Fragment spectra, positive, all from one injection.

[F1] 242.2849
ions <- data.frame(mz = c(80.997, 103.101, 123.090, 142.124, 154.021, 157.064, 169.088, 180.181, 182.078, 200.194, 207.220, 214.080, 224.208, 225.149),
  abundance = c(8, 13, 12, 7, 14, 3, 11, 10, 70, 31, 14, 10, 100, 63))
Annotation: Tentative composition C16H36N+. Much of the strong signal is not assigned to this ion. Elutes at 550 s.

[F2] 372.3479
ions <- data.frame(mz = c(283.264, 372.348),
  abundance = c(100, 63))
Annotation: Tentative composition C22H46NO3+. Elutes at 550 s.
Peaks:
  283.264 C18H35O2+
  372.348 precursor

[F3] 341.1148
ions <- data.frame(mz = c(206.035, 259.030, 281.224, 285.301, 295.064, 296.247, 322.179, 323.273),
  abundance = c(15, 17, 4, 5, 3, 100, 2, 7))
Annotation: Composition C19H21N2S2+; not identified further. A better scan would help confirm this. Much of the strong signal is not assigned to this ion. Elutes at 551 s.

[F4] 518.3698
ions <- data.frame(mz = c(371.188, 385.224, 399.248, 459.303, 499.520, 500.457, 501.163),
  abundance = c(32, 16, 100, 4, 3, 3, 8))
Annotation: Tentative composition C27H52NO8+. A better scan would help confirm this. Much of the strong signal is not assigned to this ion. Elutes at 556 s.

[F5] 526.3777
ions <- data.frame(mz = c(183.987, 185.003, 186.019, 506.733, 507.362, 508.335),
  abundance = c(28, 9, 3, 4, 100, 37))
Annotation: Tentative composition C26H55NO7P+. What was isolated is the M+2 isotope of that ion. Elutes at 561 s.

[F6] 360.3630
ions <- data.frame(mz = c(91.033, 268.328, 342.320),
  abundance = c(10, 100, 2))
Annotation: Tentative composition C25H46N+. Much of the strong signal is not assigned to this ion. Elutes at 562 s.

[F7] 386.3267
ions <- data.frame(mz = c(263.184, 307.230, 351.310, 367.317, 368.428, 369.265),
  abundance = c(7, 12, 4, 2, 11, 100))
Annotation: Tentative composition C22H44NO4+. Much of the strong signal is not assigned to this ion. Elutes at 563 s.

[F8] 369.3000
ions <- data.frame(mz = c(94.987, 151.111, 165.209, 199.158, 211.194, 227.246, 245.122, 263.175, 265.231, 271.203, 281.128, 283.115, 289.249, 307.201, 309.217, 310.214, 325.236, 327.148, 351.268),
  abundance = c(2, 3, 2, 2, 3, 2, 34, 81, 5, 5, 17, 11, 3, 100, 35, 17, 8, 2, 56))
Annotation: Composition C22H41O4+; not identified further. A better scan would help confirm this. Much of the strong signal is not assigned to this ion. Elutes at 564 s.

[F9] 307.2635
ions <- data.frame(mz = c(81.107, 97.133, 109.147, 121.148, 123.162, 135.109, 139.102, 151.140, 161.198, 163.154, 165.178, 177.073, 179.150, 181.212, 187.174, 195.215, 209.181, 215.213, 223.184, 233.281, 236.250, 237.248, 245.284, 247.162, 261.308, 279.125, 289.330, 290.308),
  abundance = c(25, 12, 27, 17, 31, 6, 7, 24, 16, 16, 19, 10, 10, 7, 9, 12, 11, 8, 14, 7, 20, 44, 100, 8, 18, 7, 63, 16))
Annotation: Tentative composition C20H35O2+. Much of the strong signal is not assigned to this ion. Elutes at 566 s.

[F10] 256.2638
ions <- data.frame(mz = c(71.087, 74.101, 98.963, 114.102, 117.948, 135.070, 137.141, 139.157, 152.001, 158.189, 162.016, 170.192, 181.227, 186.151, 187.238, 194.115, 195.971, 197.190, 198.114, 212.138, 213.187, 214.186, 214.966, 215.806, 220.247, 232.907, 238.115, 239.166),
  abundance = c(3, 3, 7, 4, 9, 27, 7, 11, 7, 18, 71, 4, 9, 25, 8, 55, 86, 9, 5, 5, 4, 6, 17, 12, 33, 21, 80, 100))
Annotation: Tentative composition C16H34NO+. Much of the strong signal is not assigned to this ion. Elutes at 567 s.

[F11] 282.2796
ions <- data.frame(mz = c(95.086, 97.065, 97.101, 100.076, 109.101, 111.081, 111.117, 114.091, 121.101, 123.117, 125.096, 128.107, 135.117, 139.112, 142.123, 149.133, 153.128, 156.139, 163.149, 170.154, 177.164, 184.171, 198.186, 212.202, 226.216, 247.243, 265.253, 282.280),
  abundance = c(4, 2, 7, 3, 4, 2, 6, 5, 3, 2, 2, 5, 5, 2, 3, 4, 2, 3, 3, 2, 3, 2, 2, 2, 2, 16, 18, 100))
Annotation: Tentatively the lipid FA 18:1 amide (C18H35NO, [M+H]+). Elutes at 567 s.
Peaks:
  95.086 C7H11+
  97.065 C6H9O+
  97.101 C7H13+
  100.076 C5H10NO+
  109.101 C8H13+
  111.081 C7H11O+
  111.117 C8H15+
  114.091 C6H12NO+
  121.101 C9H13+
  123.117 C9H15+
  125.096 C8H13O+
  128.107 C7H14NO+
  135.117 C10H15+
  139.112 C9H15O+
  142.123 C8H16NO+
  149.133 C11H17+
  153.128 C10H17O+
  156.139 C9H18NO+
  170.154 C10H20NO+
  184.171 C11H22NO+
  198.186 C12H24NO+
  212.202 C13H26NO+
  226.216 C14H28NO+
  247.243 C18H31+
  265.253 C18H33O+
  282.280 precursor

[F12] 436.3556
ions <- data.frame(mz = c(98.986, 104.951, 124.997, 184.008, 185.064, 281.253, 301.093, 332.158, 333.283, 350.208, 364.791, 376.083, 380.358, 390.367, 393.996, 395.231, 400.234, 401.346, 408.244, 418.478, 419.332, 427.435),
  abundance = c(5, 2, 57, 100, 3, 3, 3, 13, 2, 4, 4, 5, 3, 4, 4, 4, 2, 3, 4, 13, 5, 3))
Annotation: Composition C23H51NO4P+; not identified further. A better scan would help confirm this. Elutes at 569 s.

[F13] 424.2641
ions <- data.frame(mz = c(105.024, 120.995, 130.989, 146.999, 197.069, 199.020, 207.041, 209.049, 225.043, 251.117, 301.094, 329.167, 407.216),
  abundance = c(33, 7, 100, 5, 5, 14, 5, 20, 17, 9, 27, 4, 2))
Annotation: Composition C30H34NO+; not identified further. A better scan would help confirm this. Much of the strong signal is not assigned to this ion. Elutes at 570 s.

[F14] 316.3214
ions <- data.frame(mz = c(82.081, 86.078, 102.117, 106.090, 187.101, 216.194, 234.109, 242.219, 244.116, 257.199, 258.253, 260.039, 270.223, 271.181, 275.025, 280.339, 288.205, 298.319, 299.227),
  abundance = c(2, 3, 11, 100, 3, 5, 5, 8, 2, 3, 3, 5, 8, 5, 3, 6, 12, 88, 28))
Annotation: Tentative composition C19H42NO2+. Much of the strong signal is not assigned to this ion. Elutes at 576 s.

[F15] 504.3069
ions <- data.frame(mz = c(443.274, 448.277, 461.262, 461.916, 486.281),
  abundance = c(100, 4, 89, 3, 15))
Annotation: Tentative composition C23H48NNaO7P+. A better scan would help confirm this. Elutes at 577 s.

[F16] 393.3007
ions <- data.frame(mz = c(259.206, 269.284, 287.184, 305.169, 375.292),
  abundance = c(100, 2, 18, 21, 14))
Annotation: Tentative composition C24H41O4+. Elutes at 580 s.
Peaks:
  259.206 C18H27O+

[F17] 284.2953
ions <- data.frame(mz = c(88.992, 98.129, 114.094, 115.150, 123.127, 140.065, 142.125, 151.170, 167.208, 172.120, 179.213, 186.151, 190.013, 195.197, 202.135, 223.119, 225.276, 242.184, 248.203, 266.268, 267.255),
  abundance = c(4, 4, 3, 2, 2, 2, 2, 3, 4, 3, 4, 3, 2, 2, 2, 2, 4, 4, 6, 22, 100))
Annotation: Composition C18H38NO+; not identified further. Elutes at 584 s.

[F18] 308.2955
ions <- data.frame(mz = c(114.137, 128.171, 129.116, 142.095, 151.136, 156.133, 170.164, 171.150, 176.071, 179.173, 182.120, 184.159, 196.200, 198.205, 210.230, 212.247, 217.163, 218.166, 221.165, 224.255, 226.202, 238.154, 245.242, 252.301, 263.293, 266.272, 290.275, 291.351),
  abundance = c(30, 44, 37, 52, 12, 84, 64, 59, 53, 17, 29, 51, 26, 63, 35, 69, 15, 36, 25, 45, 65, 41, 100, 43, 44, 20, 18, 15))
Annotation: Tentative composition C20H38NO+. A better scan would help confirm this. Much of the strong signal is not assigned to this ion. Elutes at 590 s.

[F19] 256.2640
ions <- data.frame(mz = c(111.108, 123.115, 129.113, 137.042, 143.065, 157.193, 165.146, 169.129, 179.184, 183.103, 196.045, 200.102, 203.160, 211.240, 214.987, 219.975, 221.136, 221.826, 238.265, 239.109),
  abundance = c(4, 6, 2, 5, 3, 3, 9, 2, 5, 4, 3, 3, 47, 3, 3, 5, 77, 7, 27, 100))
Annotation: Tentative composition C16H34NO+. Much of the strong signal is not assigned to this ion. Elutes at 593 s.

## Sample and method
Species: Homo sapiens
Instrument: LTQ Orbitrap Velos
Material: cells
Strain: HEK293T-ACE2
Treatment: mock infection
Dataset: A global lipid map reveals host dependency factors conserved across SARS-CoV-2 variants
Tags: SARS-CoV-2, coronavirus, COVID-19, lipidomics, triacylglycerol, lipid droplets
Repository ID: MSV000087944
